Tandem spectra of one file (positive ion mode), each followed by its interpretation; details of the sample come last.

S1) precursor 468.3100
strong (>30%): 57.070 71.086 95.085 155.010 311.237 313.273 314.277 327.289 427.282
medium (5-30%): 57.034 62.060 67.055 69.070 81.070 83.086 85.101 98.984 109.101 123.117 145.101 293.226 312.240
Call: Best ion formula, uncertain: C22H47NO7P+. This scan alone may not settle the call. (p = 0.63). It comes off at 384 s.
Peak formulas, by exact mass: 427.282 = C20H44O7P+ (C2H3N lost) | 327.289 = C20H39O3+ (C2H8NO4P lost) | 313.273 = C19H37O3+ (C3H10NO4P lost) | 155.010 = C3H8O5P+ | 145.101 = C11H13+ | 123.117 = C9H15+ | 109.101 = C8H13+ | 98.984 = H4O4P+ | 95.085 = C7H11+ | 85.101 = C6H13+ | 83.086 = C6H11+ | 81.070 = C6H9+ | 71.086 = C5H11+ | 69.070 = C5H9+ | 67.055 = C5H7+ | 62.060 = C2H8NO+ | 57.070 = C4H9+ | 57.034 = C3H5O+

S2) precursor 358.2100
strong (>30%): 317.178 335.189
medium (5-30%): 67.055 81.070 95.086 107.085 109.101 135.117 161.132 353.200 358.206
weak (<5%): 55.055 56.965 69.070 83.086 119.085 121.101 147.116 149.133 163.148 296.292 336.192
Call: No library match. Formula: undetermined. Small ions: 161.132 C12H17+, 135.117 C10H15+, 109.101 C8H13+, 107.085 C8H11+, 95.086 C7H11+, 81.070 C6H9+, 67.055 C5H7+. It comes off at 382 s.

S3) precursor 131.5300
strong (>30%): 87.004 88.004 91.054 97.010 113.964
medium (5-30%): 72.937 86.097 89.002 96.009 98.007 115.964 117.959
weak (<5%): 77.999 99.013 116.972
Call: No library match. Formula: undetermined. It comes off at 420 s.

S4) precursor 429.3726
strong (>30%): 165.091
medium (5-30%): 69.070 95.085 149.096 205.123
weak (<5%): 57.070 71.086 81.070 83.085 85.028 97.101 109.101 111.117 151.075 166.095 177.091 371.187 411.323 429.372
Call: Ion C29H49O2+, likely [M+H]+ of C29H48O2; structure open. Class: Prenol lipids. (p = 0.74). It comes off at 430 s.
Peak formulas, by exact mass: 429.372 = precursor | 205.123 = C13H17O2+ | 165.091 = C10H13O2+ | 149.096 = C10H13O+ | 109.101 = C8H13+ | 95.085 = C7H11+ | 69.070 = C5H9+
Candidates for C29H48O2 [M+H]+, with the chance of each: Cc1c(C)c2c(c(C)c1O)CCC(C)(C=CCC(C)CCCC(C)CCCC(C)C)O2, p=29% | CCCCCCCCCCCCCC=CCC1(C)CCc2c(C)c(O)c(C)c(C)c2O1, p=3% | C=C(C)C(CCC(C)CCCC(C)C)CCC1(C)CCc2c(C)c(O)c(C)c(C)c2O1, p=3% | none of these, p=65%

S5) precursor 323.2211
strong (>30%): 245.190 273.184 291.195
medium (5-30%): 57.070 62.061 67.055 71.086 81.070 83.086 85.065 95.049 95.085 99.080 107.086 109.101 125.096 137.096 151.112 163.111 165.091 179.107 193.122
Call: Ion C19H31O4+, likely [M+H]+ of C19H30O4; structure open. (p = 0.77). It comes off at 401 s.
Peak formulas, by exact mass: 291.195 = C18H27O3+ (CH4O lost) | 245.190 = C17H25O+ (C2H6O3 lost) | 193.122 = C12H17O2+ (C7H14O2 lost) | 179.107 = C11H15O2+ (C8H16O2 lost) | 165.091 = C10H13O2+ (C9H18O2 lost) | 163.111 = C11H15O+ (C8H16O3 lost) | 151.112 = C10H15O+ (C9H16O3 lost) | 137.096 = C9H13O+ (C10H18O3 lost) | 125.096 = C8H13O+ (C11H18O3 lost) | 109.101 = C8H13+ | 107.086 = C8H11+ | 99.080 = C6H11O+ | 95.085 = C7H11+ | 95.049 = C6H7O+ | 85.065 = C5H9O+ | 83.086 = C6H11+ | 81.070 = C6H9+ | 71.086 = C5H11+ | 67.055 = C5H7+ | 57.070 = C4H9+

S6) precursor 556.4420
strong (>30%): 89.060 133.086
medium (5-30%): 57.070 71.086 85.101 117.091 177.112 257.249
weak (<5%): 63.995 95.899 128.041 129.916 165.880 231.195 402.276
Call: [M+NH4]+ of C28H58O9; probably Octaethylene glycol monododecyl ether, CCCCCCCCCCCCOCCOCCOCCOCCOCCOCCOCCOCCO or a near isomer. (p = 0.73). It comes off at 425 s.
Peak formulas, by exact mass: 177.112 = C8H17O4+ | 133.086 = C6H13O3+ | 117.091 = C6H13O2+ | 89.060 = C4H9O2+ | 85.101 = C6H13+ | 71.086 = C5H11+ | 57.070 = C4H9+
Candidates for C28H58O9 [M+NH4]+, with the chance of each: Octaethylene glycol monododecyl ether, CCCCCCCCCCCCOCCOCCOCCOCCOCCOCCOCCOCCO, p=73% | none of these, p=27%

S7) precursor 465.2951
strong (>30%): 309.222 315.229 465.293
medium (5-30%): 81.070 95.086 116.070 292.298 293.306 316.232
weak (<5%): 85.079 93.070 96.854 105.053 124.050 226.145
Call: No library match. Formula: undetermined. Small ions: 124.050 C5H6N3O+, 116.070 C5H10NO2+, 95.086 C7H11+, 93.070 C7H9+, 81.070 C6H9+. It comes off at 404 s.

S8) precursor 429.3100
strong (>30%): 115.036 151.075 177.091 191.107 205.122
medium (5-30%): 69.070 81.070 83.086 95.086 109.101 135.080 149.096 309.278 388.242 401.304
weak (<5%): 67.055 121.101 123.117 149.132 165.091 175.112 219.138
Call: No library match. Formula: undetermined. Small ions: 149.096 C10H13O+, 135.080 C9H11O+, 109.101 C8H13+, 95.086 C7H11+, 83.086 C6H11+, 81.070 C6H9+, 69.070 C5H9+. It comes off at 407 s.

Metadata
Source: Homo sapiens
Mass spectrometer: Q Exactive
Preparation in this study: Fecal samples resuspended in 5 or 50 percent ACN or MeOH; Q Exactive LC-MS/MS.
Run details: extract: 50% acetonitrile; material: feces
Project: Fecal characterization test dataset
